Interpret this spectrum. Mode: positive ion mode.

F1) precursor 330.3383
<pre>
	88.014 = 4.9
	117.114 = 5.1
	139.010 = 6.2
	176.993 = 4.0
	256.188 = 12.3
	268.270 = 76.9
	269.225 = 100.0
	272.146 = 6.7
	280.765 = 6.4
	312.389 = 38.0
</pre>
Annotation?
Ion formula probably C20H44NO2+. Some main peaks are unassigned, so the spectrum may be mixed. Retention time: 11.9 min.

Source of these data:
Organism: Homo sapiens
Instrument: LTQ Orbitrap Velos
Study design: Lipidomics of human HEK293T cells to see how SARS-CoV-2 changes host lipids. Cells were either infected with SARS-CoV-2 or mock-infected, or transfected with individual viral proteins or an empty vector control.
Sample: time: 48 h; strain: HEK293T; treatment: viral protein NSP1 plasmid; material: cells
Study: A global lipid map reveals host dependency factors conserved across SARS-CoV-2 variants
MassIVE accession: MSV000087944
